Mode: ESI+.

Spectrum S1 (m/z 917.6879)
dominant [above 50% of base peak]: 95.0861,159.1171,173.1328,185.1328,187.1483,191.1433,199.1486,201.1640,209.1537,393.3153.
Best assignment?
Low-mass fragments fit 95.0861 C7H11+. Elutes at 4.1 min.

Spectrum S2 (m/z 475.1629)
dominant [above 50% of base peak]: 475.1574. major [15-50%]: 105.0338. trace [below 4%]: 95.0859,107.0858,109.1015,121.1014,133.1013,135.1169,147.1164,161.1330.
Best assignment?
Low-mass fragments fit 109.1015 C8H13+, 107.0858 C8H11+, 95.0859 C7H11+. Elutes at 3.9 min.

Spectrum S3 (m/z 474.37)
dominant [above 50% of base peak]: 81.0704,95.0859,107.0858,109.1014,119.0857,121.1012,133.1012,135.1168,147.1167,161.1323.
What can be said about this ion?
Low-mass fragments fit 119.0857 C9H11+, 109.1014 C8H13+, 107.0858 C8H11+, 95.0859 C7H11+, 81.0704 C6H9+. Elutes at 3.7 min.

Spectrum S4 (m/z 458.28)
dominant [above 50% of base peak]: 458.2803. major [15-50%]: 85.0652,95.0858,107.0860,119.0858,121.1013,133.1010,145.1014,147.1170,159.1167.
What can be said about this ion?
Low-mass fragments fit 119.0858 C9H11+, 107.0860 C8H11+, 95.0858 C7H11+, 85.0652 C5H9O+. Elutes at 4.5 min.

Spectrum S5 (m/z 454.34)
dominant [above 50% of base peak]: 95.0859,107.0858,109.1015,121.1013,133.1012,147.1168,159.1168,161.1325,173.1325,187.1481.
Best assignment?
Composition C30H45O3+; not identified further. What was isolated is the M+1 isotope of that ion. (p = 0.95). Elutes at 4.3 min.

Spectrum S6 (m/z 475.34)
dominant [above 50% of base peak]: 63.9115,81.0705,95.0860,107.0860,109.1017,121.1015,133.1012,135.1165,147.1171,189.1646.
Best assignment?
Low-mass fragments fit 109.1017 C8H13+, 107.0860 C8H11+, 95.0860 C7H11+, 81.0705 C6H9+. Elutes at 4.4 min.

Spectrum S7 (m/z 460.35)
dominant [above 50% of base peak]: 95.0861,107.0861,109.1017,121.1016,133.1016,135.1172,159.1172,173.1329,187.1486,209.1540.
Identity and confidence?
Ion formula probably C29H47O4+. What was isolated is the M+1 isotope of that ion. (p = 0.80). Elutes at 4.1 min.

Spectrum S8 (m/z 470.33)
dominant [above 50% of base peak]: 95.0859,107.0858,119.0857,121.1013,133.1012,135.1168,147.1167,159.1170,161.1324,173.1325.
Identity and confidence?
Low-mass fragments fit 119.0857 C9H11+, 107.0858 C8H11+, 95.0859 C7H11+. Elutes at 4.0 min.

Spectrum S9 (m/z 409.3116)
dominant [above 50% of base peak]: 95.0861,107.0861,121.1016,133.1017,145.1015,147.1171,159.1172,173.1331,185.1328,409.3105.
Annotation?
Low-mass fragments fit 107.0861 C8H11+, 95.0861 C7H11+. Elutes at 4.4 min.

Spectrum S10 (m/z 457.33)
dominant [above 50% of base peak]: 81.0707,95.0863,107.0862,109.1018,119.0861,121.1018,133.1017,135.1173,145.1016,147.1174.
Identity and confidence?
Low-mass fragments fit 119.0861 C9H11+, 109.1018 C8H13+, 107.0862 C8H11+, 95.0863 C7H11+, 81.0707 C6H9+. Elutes at 4.4 min.

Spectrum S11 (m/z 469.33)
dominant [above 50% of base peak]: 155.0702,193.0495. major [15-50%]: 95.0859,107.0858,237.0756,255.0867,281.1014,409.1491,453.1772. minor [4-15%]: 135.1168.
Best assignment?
Low-mass fragments fit 107.0858 C8H11+, 95.0859 C7H11+. Elutes at 3.9 min.

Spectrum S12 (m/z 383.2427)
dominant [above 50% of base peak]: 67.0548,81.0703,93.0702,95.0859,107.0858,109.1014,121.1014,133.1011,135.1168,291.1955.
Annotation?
Low-mass fragments fit 109.1014 C8H13+, 107.0858 C8H11+, 95.0859 C7H11+, 93.0702 C7H9+, 81.0703 C6H9+, 67.0548 C5H7+. Elutes at 3.9 min.

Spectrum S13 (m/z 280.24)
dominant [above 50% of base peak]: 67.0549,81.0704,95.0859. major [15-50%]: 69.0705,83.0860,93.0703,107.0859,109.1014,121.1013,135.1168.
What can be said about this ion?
Low-mass fragments fit 109.1014 C8H13+, 107.0859 C8H11+, 95.0859 C7H11+, 93.0703 C7H9+, 83.0860 C6H11+, 81.0704 C6H9+, 69.0705 C5H9+, 67.0549 C5H7+. Elutes at 4.0 min.

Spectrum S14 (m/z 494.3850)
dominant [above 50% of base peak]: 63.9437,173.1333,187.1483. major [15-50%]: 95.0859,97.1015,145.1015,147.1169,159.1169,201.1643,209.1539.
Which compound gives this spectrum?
Low-mass fragments fit 97.1015 C7H13+, 95.0859 C7H11+. Elutes at 4.1 min.

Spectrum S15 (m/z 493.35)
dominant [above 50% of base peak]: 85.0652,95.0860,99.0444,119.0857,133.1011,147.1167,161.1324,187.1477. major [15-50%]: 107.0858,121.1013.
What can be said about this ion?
Low-mass fragments fit 119.0857 C9H11+, 107.0858 C8H11+, 99.0444 C5H7O2+, 95.0860 C7H11+, 85.0652 C5H9O+. Elutes at 4.1 min.

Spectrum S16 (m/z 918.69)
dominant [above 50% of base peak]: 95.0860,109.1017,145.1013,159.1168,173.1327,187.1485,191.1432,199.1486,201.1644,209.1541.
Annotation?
Low-mass fragments fit 109.1017 C8H13+, 95.0860 C7H11+. Elutes at 4.2 min.

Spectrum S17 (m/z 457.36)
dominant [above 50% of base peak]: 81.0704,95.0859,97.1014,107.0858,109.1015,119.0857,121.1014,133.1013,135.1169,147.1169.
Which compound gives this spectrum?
Low-mass fragments fit 119.0857 C9H11+, 109.1015 C8H13+, 107.0858 C8H11+, 97.1014 C7H13+, 95.0859 C7H11+, 81.0704 C6H9+. Elutes at 4.1 min.

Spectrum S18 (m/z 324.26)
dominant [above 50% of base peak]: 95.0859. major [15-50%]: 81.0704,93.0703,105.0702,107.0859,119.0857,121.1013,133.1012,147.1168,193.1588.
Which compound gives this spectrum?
Low-mass fragments fit 119.0857 C9H11+, 107.0859 C8H11+, 105.0702 C8H9+, 95.0859 C7H11+, 93.0703 C7H9+, 81.0704 C6H9+. Elutes at 4.3 min.

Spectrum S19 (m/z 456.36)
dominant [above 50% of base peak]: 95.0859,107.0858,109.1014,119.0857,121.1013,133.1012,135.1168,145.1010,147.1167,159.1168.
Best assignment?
Low-mass fragments fit 119.0857 C9H11+, 109.1014 C8H13+, 107.0858 C8H11+, 95.0859 C7H11+. Elutes at 3.9 min.

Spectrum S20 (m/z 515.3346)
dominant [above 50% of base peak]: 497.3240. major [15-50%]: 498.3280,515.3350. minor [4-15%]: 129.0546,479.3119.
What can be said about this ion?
Unknown. Elutes at 3.9 min.

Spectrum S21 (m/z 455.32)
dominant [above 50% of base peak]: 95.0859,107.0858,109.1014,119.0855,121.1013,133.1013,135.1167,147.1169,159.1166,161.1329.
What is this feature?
Low-mass fragments fit 119.0855 C9H11+, 109.1014 C8H13+, 107.0858 C8H11+, 95.0859 C7H11+. Elutes at 3.6 min.

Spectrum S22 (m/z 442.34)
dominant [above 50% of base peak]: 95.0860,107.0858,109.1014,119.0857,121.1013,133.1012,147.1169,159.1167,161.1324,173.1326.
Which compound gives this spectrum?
Composition C29H45O3+; not identified further. What was isolated is the M+1 isotope of that ion. (p = 0.92). Elutes at 4.2 min.

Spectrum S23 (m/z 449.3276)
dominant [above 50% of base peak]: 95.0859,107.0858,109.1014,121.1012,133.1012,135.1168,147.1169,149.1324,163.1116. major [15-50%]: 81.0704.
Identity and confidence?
Low-mass fragments fit 109.1014 C8H13+, 107.0858 C8H11+, 95.0859 C7H11+, 81.0704 C6H9+. Elutes at 4.5 min.

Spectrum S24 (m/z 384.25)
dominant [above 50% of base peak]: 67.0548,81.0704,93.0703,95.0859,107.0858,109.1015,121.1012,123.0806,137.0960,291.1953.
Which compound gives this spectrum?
Low-mass fragments fit 123.0806 C8H11O+, 109.1015 C8H13+, 107.0858 C8H11+, 95.0859 C7H11+, 93.0703 C7H9+, 81.0704 C6H9+, 67.0548 C5H7+. Elutes at 3.8 min.

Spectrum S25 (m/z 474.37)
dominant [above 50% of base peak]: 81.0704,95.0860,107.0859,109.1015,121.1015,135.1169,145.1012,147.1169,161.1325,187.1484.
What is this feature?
Low-mass fragments fit 109.1015 C8H13+, 107.0859 C8H11+, 95.0860 C7H11+, 81.0704 C6H9+. Elutes at 4.2 min.

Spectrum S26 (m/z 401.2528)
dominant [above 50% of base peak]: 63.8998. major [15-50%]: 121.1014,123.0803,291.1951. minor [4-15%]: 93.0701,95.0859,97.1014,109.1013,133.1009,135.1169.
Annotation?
Low-mass fragments fit 109.1013 C8H13+, 97.1014 C7H13+, 95.0859 C7H11+, 93.0701 C7H9+. Elutes at 3.8 min.

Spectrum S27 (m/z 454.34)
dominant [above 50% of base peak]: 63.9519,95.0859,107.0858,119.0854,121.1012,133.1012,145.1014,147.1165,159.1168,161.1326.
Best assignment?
C30H45O3+; most likely C30H46O4 as [M+H-H2O]+. No structure assigned. What was isolated is the M+1 isotope of that ion. (p = 0.72). Elutes at 3.6 min.

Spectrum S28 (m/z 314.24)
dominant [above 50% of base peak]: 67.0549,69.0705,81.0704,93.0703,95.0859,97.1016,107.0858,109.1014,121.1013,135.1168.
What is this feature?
Low-mass fragments fit 109.1014 C8H13+, 107.0858 C8H11+, 97.1016 C7H13+, 95.0859 C7H11+, 93.0703 C7H9+, 81.0704 C6H9+, 69.0705 C5H9+, 67.0549 C5H7+. Elutes at 4.3 min.

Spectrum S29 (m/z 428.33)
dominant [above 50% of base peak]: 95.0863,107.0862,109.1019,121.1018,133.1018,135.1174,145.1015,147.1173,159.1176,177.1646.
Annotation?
Low-mass fragments fit 109.1019 C8H13+, 107.0862 C8H11+, 95.0863 C7H11+. Elutes at 4.4 min.

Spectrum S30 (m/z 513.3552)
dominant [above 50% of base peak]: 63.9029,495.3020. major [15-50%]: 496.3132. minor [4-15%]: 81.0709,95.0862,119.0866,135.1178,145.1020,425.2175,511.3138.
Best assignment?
Low-mass fragments fit 95.0862 C7H11+. Elutes at 4.1 min.

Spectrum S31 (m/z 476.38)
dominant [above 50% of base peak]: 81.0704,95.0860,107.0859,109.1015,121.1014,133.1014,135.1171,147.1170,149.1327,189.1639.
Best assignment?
Composition C30H51O4+; not identified further. What was isolated is the M+1 isotope of that ion. (p = 0.92). Elutes at 4.3 min.

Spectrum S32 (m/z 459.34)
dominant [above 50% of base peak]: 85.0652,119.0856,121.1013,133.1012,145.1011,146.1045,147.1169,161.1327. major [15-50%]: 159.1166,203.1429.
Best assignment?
Ion formula probably C29H45O4+. What was isolated is the M+2 isotope of that ion. (p = 0.59). Elutes at 3.9 min.

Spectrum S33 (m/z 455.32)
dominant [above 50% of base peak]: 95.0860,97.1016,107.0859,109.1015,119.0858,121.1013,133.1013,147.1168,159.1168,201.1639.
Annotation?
Low-mass fragments fit 119.0858 C9H11+, 109.1015 C8H13+, 107.0859 C8H11+, 97.1016 C7H13+, 95.0860 C7H11+. Elutes at 4.4 min.

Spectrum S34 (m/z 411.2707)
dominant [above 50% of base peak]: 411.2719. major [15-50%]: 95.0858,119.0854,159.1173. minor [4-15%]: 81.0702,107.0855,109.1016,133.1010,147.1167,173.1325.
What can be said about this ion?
Low-mass fragments fit 119.0854 C9H11+, 109.1016 C8H13+, 107.0855 C8H11+, 95.0858 C7H11+, 81.0702 C6H9+. Elutes at 3.8 min.

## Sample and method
Organism or sample type: Euphorbiaceae
Acquired on: Q-Exactive Plus
Preparation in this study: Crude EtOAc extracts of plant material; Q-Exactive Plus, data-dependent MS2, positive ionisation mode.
Extract: ethyl acetate
Method: Q-Exactive Plus, ddMS2, positive mode
Setting: New Caledonia
Material: plant crude extract
Study: New Caledonian Euphorbiaceae part1
Keywords: euphorbiaceae, new-caledonia
